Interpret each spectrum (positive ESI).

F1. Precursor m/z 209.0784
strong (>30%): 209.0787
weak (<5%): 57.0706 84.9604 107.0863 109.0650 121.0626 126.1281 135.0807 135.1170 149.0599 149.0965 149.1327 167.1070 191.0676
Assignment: Tentative composition C9H14NaO4+. The call may need more than this one scan.

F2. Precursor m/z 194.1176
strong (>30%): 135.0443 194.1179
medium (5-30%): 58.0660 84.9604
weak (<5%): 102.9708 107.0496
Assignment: Tentatively (4-carboxyphenyl)methyl-trimethylazanium, C[N+](C)(C)Cc1ccc(C(=O)O)cc1 (C11H16NO2, [M]+). (p = 0.53).
Peak formulas, by exact mass: 58.0660 C3H8N+ loss of C8H8O2; 107.0496 C7H7O+ loss of C4H9NO; 135.0443 C8H7O2+ loss of C3H9N; 194.1179 C11H16NO2+ precursor
Candidates for C11H16NO2 [M]+, with the chance of each: (4-carboxyphenyl)methyl-trimethylazanium, C[N+](C)(C)Cc1ccc(C(=O)O)cc1 (53%); (3-carboxyphenyl)methyl-trimethylazanium, C[N+](C)(C)Cc1cccc(C(=O)O)c1 (5%); not listed (42%)

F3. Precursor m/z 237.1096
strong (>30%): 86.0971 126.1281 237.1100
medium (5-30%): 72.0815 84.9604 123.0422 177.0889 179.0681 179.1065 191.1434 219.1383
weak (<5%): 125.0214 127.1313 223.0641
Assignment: Losses from the precursor: C2H4O2 to 177.0889. Small ions: 72.0815 C4H10N+.

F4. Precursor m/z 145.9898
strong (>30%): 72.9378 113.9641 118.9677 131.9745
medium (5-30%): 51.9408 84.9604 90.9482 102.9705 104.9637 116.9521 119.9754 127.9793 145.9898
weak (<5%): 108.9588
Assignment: Reads as inorganic or metal-containing ion. (p = 0.80).

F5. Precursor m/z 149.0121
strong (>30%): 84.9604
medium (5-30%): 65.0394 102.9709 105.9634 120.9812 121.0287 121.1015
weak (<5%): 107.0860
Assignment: Losses from the precursor: C2H6O to 102.9709.

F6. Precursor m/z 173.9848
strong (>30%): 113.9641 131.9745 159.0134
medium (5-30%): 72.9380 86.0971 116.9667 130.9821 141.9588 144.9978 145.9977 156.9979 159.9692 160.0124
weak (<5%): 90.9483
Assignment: Reads as inorganic or metal-containing ion. (p = 0.80).

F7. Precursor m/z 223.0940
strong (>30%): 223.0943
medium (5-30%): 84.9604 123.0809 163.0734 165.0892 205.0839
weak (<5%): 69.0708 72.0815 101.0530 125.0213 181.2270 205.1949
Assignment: Tentative composition C10H16NaO4+. (p = 0.73).
Peak formulas, by exact mass: 69.0708 C5H9+ loss of C5H7NaO4; 123.0809 C8H11O+ loss of C2H5NaO3; 125.0213 C4H6NaO3+ loss of C6H10O; 163.0734 C8H12NaO2+ loss of C2H4O2; 165.0892 C8H14NaO2+ loss of C2H2O2; 205.0839 C10H14NaO3+ loss of H2O; 223.0943 C10H16NaO4+ precursor
Candidates for C10H16O4 [M+Na]+, with the chance of each: [(2R)-3,3-dimethyl-6-oxooxan-2-yl]methyl acetate, CC(=O)OCC1OC(=O)CCC1(C)C (11%); not listed (89%)

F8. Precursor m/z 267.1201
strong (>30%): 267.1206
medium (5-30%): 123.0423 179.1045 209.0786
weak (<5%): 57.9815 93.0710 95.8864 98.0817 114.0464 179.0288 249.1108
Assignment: C12H20NaO5+; most likely C12H20O5 as [M+Na]+. No structure assigned. (p = 0.85).
Peak formulas, by exact mass: 93.0710 C7H9+ loss of C5H11NaO5; 114.0464 C9H6+•; 123.0423 C5H8NaO2+ loss of C7H12O3; 179.1045 C9H16NaO2+ loss of C3H4O3; 209.0786 C9H14NaO4+ loss of C3H6O; 249.1108 C12H18NaO4+ loss of H2O; 267.1206 C12H20NaO5+ precursor

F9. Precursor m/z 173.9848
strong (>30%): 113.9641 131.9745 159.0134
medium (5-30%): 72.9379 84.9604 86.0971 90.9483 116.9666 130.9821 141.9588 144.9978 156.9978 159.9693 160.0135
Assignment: Reads as inorganic or metal-containing ion. (p = 0.80).

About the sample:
Mass spectrometer: Q Exactive
Preparation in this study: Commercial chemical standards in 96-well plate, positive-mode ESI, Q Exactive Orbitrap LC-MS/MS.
Run type: standard
Method: positive ESI, Q Exactive Orbitrap
Material: ALLANTOIN
Study: MSMS-Chooser - GNPS00005
